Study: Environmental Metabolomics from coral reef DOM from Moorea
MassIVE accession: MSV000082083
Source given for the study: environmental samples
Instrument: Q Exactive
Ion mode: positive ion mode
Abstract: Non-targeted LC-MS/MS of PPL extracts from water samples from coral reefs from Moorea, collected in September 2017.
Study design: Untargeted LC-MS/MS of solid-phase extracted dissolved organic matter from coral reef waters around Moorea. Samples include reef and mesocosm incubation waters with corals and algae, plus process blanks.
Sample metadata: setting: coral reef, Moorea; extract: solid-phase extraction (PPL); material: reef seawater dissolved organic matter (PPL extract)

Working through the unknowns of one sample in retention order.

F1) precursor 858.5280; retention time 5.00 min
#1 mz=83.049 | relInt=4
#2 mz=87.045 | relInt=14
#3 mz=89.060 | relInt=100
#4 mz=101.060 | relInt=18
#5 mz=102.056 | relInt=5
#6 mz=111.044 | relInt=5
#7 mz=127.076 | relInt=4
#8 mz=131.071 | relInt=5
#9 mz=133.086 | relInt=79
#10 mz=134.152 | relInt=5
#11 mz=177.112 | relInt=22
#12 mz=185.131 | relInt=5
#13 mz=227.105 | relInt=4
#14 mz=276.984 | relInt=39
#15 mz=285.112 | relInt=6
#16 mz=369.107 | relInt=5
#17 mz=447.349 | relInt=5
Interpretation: Low-mass fragments fit 133.086 C6H13O3+, 101.060 C5H9O2+, 89.060 C4H9O2+, 87.045 C4H7O2+. Commonly read as 133.086 (polyethylene glycol unit), 89.060 (polyethylene glycol unit), though other structures fit. No formula scored well. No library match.

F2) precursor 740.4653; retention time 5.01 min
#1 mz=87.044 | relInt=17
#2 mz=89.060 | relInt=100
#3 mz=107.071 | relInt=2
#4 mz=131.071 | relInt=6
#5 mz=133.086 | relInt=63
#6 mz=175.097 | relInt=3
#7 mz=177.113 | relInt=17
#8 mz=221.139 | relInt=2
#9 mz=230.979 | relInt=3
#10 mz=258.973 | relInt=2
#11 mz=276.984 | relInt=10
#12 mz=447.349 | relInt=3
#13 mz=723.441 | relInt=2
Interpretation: Low-mass fragments fit 133.086 C6H13O3+, 131.071 C6H11O3+, 89.060 C4H9O2+, 87.044 C4H7O2+. Commonly read as 133.086 (polyethylene glycol unit), 89.060 (polyethylene glycol unit), though other structures fit. No formula scored well. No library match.

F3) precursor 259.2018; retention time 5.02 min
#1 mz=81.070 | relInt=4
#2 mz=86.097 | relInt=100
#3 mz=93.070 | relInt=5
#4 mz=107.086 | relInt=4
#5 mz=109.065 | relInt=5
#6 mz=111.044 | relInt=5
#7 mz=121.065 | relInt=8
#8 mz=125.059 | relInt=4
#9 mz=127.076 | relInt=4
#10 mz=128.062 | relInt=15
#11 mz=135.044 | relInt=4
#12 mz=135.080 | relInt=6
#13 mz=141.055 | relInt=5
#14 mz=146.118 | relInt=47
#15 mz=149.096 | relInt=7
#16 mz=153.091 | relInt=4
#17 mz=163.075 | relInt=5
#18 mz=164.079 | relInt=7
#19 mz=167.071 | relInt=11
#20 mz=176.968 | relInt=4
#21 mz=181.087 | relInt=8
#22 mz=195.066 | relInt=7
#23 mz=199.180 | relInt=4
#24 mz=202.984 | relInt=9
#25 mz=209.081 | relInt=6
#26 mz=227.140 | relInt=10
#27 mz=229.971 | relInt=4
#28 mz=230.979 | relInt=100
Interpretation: Low-mass fragments fit 146.118 C7H16NO2+, 109.065 C7H9O+, 86.097 C5H12N+. Commonly read as 86.097 (leucine or isoleucine immonium), though other structures fit. No formula scored well. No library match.

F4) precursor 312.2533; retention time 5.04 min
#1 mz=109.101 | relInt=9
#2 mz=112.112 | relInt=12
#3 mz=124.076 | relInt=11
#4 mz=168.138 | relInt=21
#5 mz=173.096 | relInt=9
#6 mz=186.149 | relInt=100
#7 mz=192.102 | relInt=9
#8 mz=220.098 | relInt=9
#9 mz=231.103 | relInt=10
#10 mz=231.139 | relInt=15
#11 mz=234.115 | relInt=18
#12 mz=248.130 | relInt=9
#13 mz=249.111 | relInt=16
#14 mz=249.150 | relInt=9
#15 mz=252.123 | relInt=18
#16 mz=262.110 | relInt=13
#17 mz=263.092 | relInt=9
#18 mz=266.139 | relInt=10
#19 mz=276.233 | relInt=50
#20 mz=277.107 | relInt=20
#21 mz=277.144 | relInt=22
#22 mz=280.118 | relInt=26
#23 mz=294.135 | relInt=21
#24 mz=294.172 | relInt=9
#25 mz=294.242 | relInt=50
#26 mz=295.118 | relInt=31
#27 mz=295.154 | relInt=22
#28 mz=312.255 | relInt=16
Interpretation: Low-mass fragments fit 168.138 C10H18NO+, 124.076 C7H10NO+, 112.112 C7H14N+, 109.101 C8H13+. No formula scored well. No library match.

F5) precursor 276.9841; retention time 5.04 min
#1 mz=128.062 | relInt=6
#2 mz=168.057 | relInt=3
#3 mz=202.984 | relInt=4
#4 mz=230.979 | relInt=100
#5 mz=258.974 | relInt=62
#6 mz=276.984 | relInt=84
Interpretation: Likely inorganic or metal-containing ion.

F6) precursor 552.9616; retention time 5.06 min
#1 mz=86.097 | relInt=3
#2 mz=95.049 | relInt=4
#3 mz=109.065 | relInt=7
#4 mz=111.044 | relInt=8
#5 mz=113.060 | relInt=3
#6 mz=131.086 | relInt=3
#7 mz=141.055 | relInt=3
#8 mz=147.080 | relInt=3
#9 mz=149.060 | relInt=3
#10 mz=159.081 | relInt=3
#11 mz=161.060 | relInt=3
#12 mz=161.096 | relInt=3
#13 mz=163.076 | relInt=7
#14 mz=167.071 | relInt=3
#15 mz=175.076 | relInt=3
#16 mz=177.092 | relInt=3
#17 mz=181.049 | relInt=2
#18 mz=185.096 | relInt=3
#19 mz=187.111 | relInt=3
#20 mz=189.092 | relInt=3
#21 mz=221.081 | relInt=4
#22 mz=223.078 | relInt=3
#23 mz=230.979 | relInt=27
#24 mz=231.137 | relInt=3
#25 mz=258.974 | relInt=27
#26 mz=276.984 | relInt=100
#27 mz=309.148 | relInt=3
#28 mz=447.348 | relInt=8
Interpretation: Likely inorganic or metal-containing ion.

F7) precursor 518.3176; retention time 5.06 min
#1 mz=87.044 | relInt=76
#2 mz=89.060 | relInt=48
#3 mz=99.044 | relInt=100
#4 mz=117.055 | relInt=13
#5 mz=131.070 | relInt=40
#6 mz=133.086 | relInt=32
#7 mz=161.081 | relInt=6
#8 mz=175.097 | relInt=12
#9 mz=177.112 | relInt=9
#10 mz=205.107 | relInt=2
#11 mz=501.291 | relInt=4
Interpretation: Low-mass fragments fit 161.081 C7H13O4+, 133.086 C6H13O3+, 131.070 C6H11O3+, 117.055 C5H9O3+, 99.044 C5H7O2+, 89.060 C4H9O2+, 87.044 C4H7O2+. Commonly read as 133.086 (polyethylene glycol unit), 89.060 (polyethylene glycol unit), though other structures fit. No formula scored well. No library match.

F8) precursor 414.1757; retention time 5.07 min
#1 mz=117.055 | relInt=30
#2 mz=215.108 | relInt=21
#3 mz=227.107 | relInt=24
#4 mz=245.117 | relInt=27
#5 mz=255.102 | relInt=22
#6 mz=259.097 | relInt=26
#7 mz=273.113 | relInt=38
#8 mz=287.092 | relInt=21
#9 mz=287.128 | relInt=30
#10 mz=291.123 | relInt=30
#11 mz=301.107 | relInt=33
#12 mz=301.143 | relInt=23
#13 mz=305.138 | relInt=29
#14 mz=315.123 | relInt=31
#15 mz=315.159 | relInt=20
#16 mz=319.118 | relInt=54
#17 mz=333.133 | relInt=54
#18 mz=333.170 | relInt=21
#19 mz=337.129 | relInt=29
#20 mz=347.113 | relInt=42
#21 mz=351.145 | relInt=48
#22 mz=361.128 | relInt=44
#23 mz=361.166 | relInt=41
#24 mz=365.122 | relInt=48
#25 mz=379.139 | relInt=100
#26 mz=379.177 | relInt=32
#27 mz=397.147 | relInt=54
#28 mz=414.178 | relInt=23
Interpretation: Low-mass fragments fit 117.055 C5H9O3+. No formula scored well. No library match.

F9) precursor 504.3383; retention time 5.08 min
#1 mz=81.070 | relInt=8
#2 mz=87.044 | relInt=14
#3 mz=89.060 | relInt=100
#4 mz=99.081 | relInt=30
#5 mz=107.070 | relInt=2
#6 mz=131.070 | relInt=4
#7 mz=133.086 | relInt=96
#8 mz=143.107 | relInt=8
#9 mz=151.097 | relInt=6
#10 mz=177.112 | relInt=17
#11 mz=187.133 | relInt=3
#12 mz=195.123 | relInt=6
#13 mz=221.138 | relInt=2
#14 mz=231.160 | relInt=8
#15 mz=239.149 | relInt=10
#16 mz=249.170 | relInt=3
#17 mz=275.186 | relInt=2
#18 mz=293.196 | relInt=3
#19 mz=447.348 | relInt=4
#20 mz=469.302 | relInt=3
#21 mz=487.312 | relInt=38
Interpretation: Low-mass fragments fit 151.097 C6H15O4+, 143.107 C8H15O2+, 133.086 C6H13O3+, 99.081 C6H11O+, 89.060 C4H9O2+, 87.044 C4H7O2+, 81.070 C6H9+. Commonly read as 133.086 (polyethylene glycol unit), 89.060 (polyethylene glycol unit), though other structures fit. No formula scored well. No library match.

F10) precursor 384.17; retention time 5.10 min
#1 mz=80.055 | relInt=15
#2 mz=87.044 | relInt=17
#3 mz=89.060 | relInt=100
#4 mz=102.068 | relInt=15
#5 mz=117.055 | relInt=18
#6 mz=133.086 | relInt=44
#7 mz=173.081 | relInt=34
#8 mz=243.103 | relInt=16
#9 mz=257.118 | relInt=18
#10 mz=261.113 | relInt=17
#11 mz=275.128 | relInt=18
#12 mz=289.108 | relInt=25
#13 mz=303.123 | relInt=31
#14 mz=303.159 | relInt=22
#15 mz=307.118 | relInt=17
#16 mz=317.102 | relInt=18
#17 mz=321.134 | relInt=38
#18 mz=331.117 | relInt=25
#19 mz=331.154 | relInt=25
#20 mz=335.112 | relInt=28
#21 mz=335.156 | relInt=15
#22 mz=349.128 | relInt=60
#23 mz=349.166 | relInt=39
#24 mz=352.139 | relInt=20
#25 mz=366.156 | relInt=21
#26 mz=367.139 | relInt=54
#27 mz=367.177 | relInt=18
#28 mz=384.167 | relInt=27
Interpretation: Low-mass fragments fit 173.081 C8H13O4+, 133.086 C6H13O3+, 117.055 C5H9O3+, 89.060 C4H9O2+, 87.044 C4H7O2+. Commonly read as 133.086 (polyethylene glycol unit), 89.060 (polyethylene glycol unit), though other structures fit. No formula scored well. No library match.

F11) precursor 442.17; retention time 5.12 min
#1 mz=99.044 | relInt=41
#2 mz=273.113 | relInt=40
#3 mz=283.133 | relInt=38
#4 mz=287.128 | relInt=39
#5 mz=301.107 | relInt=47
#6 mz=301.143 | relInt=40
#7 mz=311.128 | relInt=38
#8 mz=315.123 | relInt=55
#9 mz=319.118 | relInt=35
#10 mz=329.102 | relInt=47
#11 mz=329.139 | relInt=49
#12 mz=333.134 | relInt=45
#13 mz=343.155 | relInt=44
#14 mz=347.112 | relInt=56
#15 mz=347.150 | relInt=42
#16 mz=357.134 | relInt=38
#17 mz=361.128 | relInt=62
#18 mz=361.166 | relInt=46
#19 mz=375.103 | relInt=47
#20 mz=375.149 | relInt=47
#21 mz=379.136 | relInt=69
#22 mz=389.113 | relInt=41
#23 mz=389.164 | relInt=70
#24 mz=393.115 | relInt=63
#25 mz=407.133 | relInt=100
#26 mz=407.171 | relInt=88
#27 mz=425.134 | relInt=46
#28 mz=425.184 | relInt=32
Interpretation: Low-mass fragments fit 99.044 C5H7O2+. No formula scored well. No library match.

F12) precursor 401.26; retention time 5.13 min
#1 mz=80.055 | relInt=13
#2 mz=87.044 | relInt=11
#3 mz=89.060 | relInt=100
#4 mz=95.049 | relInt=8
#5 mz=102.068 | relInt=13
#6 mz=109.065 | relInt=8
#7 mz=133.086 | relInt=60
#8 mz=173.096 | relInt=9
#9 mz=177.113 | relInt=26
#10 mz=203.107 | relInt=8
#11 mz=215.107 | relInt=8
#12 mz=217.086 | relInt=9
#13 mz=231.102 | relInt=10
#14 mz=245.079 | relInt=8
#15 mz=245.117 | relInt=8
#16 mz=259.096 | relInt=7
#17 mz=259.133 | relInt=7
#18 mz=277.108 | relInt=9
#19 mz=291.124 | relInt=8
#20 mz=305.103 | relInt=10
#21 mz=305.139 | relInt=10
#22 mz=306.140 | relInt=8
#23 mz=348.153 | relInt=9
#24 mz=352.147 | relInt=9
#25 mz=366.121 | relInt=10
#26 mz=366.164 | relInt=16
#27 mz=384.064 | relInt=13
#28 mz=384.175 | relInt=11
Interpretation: Low-mass fragments fit 133.086 C6H13O3+, 109.065 C7H9O+, 95.049 C6H7O+, 89.060 C4H9O2+, 87.044 C4H7O2+. Commonly read as 133.086 (polyethylene glycol unit), 89.060 (polyethylene glycol unit), though other structures fit. No formula scored well. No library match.

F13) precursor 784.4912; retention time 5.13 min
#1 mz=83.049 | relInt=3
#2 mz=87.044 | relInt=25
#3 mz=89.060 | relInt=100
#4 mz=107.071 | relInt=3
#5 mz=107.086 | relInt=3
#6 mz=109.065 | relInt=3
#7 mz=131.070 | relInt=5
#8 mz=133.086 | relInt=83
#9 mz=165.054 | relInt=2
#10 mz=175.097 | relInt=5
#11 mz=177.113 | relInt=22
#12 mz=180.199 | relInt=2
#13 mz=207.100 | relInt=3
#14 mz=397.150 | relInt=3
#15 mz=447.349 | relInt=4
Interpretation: Low-mass fragments fit 133.086 C6H13O3+, 89.060 C4H9O2+, 87.044 C4H7O2+. Commonly read as 133.086 (polyethylene glycol unit), 89.060 (polyethylene glycol unit), though other structures fit. No formula scored well. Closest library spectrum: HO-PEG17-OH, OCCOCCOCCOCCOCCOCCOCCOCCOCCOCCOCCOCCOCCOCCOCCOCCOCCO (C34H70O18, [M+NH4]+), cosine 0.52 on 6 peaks; too weak to name it.

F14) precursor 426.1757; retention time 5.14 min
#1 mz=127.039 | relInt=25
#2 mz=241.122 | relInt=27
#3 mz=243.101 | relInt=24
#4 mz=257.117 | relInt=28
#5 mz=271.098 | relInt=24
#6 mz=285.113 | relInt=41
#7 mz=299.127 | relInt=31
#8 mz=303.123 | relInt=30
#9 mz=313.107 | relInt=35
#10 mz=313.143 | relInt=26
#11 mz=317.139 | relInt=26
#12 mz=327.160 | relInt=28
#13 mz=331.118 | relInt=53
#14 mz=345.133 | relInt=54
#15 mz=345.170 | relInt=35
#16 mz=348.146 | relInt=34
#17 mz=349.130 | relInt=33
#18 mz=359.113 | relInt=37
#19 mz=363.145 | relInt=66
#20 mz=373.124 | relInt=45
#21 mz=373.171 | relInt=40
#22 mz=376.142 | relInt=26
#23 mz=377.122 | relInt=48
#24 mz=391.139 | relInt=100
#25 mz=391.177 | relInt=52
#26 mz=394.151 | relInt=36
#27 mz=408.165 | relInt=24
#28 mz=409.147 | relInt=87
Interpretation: Low-mass fragments fit 127.039 C6H7O3+. No formula scored well. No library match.

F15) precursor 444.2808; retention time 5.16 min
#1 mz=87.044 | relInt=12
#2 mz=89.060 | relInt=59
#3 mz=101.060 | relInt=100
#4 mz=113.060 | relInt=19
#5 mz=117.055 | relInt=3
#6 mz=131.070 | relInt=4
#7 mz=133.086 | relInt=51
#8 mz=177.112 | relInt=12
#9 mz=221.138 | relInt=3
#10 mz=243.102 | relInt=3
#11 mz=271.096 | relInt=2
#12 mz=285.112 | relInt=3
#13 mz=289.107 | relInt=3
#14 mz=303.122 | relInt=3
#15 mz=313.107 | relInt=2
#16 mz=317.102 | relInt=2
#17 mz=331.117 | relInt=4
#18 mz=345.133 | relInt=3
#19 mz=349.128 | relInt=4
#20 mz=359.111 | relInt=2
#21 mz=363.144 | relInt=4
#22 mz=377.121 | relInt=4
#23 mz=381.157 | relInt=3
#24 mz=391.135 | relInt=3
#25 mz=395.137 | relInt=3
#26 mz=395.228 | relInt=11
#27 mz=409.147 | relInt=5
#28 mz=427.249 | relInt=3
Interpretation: Low-mass fragments fit 133.086 C6H13O3+, 113.060 C6H9O2+, 101.060 C5H9O2+, 89.060 C4H9O2+, 87.044 C4H7O2+. Commonly read as 133.086 (polyethylene glycol unit), 89.060 (polyethylene glycol unit), though other structures fit. No formula scored well. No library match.
